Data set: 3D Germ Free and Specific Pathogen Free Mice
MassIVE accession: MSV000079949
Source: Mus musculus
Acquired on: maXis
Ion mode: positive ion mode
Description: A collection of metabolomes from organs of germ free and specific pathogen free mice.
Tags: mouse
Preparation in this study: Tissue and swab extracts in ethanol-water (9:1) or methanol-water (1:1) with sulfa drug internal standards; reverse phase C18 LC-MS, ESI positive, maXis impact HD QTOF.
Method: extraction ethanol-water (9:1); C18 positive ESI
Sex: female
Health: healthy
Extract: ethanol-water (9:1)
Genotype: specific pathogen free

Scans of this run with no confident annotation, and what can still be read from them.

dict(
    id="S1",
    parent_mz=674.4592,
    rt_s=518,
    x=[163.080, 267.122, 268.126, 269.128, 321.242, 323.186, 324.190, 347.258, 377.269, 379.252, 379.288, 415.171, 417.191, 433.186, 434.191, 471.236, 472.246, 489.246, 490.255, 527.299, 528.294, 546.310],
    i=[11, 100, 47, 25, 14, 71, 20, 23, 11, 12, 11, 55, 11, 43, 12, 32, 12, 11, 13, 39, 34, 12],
    assignment=["", "C14H19O5+", "", "", "C20H33O3+", "C18H27O5+", "", "C22H35O3+", "C23H37O4+", "C25H33NO2+•", "C26H37NO+•", "", "C23H29O7+", "C23H29O8+", "", "", "C27H36O7+•", "C27H37O8+", "C27H38O8+•", "", "", "C30H44NO8+"]
)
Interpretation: [M+NH4]+ of C39H60O8; best candidate, uncertain: CC(C)(C)c1cc(CCC(=O)OCC(CO)(CO)COC(=O)CCc2cc(C(C)(C)C)c(O)c(C(C)(C)C)c2)cc(C(C)(C)C)c1O. This scan alone may not settle the call.
Structure candidates for C39H60O8 [M+NH4]+, most likely first: CC(C)(C)c1cc(CCC(=O)OCC(CO)(CO)COC(=O)CCc2cc(C(C)(C)C)c(O)c(C(C)(C)C)c2)cc(C(C)(C)C)c1O: 0.69 | other: 0.31

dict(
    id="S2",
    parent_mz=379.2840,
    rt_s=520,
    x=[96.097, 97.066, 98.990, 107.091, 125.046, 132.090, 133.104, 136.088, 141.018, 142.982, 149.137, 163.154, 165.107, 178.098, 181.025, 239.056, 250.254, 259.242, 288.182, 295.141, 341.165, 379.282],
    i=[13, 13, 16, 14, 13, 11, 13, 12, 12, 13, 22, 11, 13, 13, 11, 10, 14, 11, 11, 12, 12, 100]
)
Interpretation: Ion formula probably C23H39O4+. Much of the strong signal is not assigned to this ion.

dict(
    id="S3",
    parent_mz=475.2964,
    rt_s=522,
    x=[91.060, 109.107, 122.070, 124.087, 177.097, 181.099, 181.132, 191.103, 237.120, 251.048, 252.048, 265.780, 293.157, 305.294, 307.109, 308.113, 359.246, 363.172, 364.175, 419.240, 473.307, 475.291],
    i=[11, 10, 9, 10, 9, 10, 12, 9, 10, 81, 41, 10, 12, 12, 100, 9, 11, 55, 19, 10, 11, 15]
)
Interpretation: Ion formula probably C28H44O4P+.
